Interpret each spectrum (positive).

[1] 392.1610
167.034: 4.55 (C8H7O4+), 150.027: 5.45, 149.024: 45.19 (C8H5O3+), 113.035: 13.45, 103.132: 5.11, 102.128: 100.00 (C6H16N+), 71.086: 5.75 (C5H11+), 60.082: 4.52 (C3H10N+)
Annotation: Likely formula C21H26ClNO4 ([M+H]+, ion C21H27ClNO4+). Likely class: Isoquinolines and derivatives. A better scan would help confirm this. (p = 0.91). Observed at 102 s.
Ranked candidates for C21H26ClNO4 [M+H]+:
- COc1cc(Cl)c(CC2c3cc(OC)c(OC)cc3CCN2C)cc1OC (0.13)
- COc1cc2c(cc1OC)C(Cc1ccc(OC)c(OC)c1Cl)N(C)CC2 (in silico) (0.04)
- none of these (0.83)

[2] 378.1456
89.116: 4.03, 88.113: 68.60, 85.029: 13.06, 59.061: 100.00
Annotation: Candidate ion formulas, none certain: C21H20N3O4+ (87% of fragment height). The first would be C21H19N3O4 as [M+H]+. Assuming C21H20N3O4+: fragment formulas: 85.029 C4H5O2+, 59.061 C2H7N2+. Observed at 110 s.

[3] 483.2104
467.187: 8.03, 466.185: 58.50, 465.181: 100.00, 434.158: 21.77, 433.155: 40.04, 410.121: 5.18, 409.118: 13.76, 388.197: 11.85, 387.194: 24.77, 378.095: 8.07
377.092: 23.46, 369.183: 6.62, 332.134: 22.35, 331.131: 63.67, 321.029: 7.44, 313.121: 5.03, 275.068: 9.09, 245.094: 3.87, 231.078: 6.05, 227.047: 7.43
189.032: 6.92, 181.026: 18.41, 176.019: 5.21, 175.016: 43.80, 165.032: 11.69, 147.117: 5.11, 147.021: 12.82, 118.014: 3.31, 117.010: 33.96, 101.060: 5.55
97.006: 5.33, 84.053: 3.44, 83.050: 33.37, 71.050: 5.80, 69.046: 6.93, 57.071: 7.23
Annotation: Tentative composition C20H38NO8P2+. What was isolated is the M+1 isotope of that ion. (p = 0.63). Observed at 131 s.

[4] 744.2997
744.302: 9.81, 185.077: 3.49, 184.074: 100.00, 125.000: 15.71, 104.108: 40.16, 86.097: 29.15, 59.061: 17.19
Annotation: Fragments with one fitting formula: 104.108 C5H14NO+, 86.097 C5H12N+, 59.061 C2H7N2+. Possible markers: 104.108 (choline). Observed at 146 s.

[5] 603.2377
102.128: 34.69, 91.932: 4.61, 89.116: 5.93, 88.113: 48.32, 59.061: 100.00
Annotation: Candidate ion formulas, none certain: C24H40N2NaO14+ (72% of fragment height). Fragments with one fitting formula: 102.128 C6H16N+, 88.113 C5H14N+, 59.061 C2H7N2+. Observed at 152 s.

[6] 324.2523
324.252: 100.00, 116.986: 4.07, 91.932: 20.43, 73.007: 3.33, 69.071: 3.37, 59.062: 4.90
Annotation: Fragments with one fitting formula: 69.071 C5H9+, 59.062 C2H7N2+. Observed at 158 s.

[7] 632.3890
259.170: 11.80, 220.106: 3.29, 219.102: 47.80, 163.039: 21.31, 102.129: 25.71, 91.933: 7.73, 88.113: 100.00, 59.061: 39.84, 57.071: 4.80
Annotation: Fragments with one fitting formula: 102.129 C6H16N+, 88.113 C5H14N+, 59.061 C2H7N2+. Observed at 159 s.

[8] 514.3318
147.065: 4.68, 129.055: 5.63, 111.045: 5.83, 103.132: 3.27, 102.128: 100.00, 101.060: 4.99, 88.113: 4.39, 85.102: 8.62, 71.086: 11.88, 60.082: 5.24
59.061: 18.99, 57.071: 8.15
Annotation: Fragments with one fitting formula: 102.128 C6H16N+, 85.102 C6H13+, 71.086 C5H11+, 60.082 C3H10N+, 59.061 C2H7N2+, 57.071 C4H9+. Observed at 165 s.

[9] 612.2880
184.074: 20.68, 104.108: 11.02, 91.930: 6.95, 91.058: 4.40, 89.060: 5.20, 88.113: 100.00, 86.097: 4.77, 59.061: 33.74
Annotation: Fragments with one fitting formula: 104.108 C5H14NO+, 89.060 C4H9O2+, 88.113 C5H14N+, 59.061 C2H7N2+. Observed at 167 s.

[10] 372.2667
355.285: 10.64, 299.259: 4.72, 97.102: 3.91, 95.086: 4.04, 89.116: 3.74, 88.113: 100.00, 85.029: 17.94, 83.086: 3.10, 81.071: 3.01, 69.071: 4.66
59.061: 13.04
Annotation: Candidate ion formulas, none certain: C20H39NO3P+ (81% of fragment height). Fragments with one fitting formula: 88.113 C5H14N+, 85.029 C4H5O2+, 59.061 C2H7N2+. Observed at 176 s.

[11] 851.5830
851.583: 13.22 (precursor), 739.659: 3.12, 613.651: 3.20, 91.931: 13.82, 59.061: 100.00 (C2H7N2+)
Annotation: Tentative composition C43H83N2O14+. This ion alone may not settle the call. (p = 0.51). Observed at 182 s.

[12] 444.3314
428.310: 8.80, 427.306: 72.85 (C24H43O6+ (loss of NH3)), 371.826: 4.28, 339.995: 4.26, 316.186: 8.20, 315.181: 82.08 (C16H27O6+), 277.215: 6.31, 233.190: 16.77 (C16H25O+), 209.117: 6.56, 177.113: 4.43
165.092: 25.73 (C10H13O2+), 164.074: 3.78, 147.081: 5.40 (C10H11O+), 133.086: 39.92, 129.056: 4.73 (C6H9O3+), 121.065: 66.31 (C8H9O+), 101.061: 4.28 (C5H9O2+), 99.081: 6.45 (C6H11O+), 93.071: 5.77 (C7H9+), 91.935: 6.98
91.929: 26.51, 91.055: 4.49 (C7H7+), 89.060: 89.21, 88.113: 8.40, 85.102: 3.95, 73.029: 4.81 (C3H5O2+), 71.086: 48.63 (C5H11+), 59.061: 100.00, 57.071: 25.56 (C4H9+)
Annotation: Ion formula C24H46NO6+; adduct and structure open. Likely class: Benzene and substituted derivatives. (p = 1.00). Observed at 188 s.

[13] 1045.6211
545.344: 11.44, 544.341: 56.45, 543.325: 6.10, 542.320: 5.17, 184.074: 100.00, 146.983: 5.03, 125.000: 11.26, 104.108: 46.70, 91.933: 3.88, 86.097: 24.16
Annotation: Fragments with one fitting formula: 104.108 C5H14NO+, 86.097 C5H12N+. Possible markers: 104.108 (choline). Observed at 189 s.

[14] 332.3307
332.332: 100.00 (precursor), 297.291: 9.81, 280.265: 37.92, 240.269: 21.63 (C16H34N+ (loss of C7H8)), 125.865: 2.26, 102.989: 3.02, 91.931: 4.34, 91.055: 66.94 (C7H7+), 81.008: 2.09, 59.061: 3.01
58.066: 23.22 (C3H8N+)
Annotation: Tentatively Benzyl-dimethyl-tetradecylammonium, CCCCCCCCCCCCCC[N+](C)(C)Cc1ccccc1 or a related isomer (C23H42N, [M]+). A better scan would help confirm this. (p = 0.55). Observed at 199 s.
Ranked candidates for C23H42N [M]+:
- Benzyl-dimethyl-tetradecylammonium, CCCCCCCCCCCCCC[N+](C)(C)Cc1ccccc1 (0.55)
- benzyl-dimethyl-(2-methyltridecyl)azanium, CCCCCCCCCCCC(C)C[N+](C)(C)Cc1ccccc1 (0.04)
- benzyl-(2-ethyldodecyl)-dimethylazanium, CCCCCCCCCCC(CC)C[N+](C)(C)Cc1ccccc1 (0.03)
- none of these (0.38)

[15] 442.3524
442.353: 43.75 (precursor), 407.278: 3.10, 397.296: 12.77 (C23H41O5+ (loss of C2H7N)), 315.181: 10.08, 271.154: 19.53 (C14H23O5+), 165.091: 10.88 (C10H13O2+), 147.066: 3.36, 133.086: 7.67, 129.055: 8.87 (C6H9O3+), 121.065: 18.60 (C8H9O+)
111.045: 8.81 (C6H7O2+), 101.060: 8.59 (C5H9O2+), 93.070: 4.32 (C7H9+), 91.929: 5.41, 89.061: 14.27, 88.113: 18.04, 85.102: 4.71 (C6H13+), 71.086: 20.00 (C5H11+), 59.061: 100.00, 57.071: 14.71 (C4H9+)
Annotation: Ion formula C25H48NO5+; adduct and structure open. A better scan would help confirm this. (p = 0.92). Observed at 216 s.

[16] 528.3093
511.474: 5.38, 388.294: 5.65, 387.290: 26.54 (C25H39O3+), 311.260: 11.94 (C19H35O3+), 147.066: 8.26 (C6H11O4+), 129.055: 10.64 (C6H9O3+), 111.044: 10.43 (C6H7O2+), 101.060: 10.77 (C5H9O2+), 93.070: 3.94, 91.928: 3.44
88.113: 100.00 (C5H14N+), 85.102: 21.02 (C6H13+), 81.071: 4.14 (C6H9+), 79.055: 3.76, 71.086: 28.76 (C5H11+), 67.055: 4.59 (C5H7+), 59.061: 16.49, 57.071: 22.99 (C4H9+)
Annotation: A weak lead: LPE 22:5, C27H46NO7P, [M+H]+. (p = 0.52). Observed at 217 s.

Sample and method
Source: Homo sapiens
Acquired on: Q-Exactive
Preparation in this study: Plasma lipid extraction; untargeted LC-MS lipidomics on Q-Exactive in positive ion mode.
Method: positive mode LC-MS, Q-Exactive
Material: plasma
Clinical group: early-stage lung cancer
Project: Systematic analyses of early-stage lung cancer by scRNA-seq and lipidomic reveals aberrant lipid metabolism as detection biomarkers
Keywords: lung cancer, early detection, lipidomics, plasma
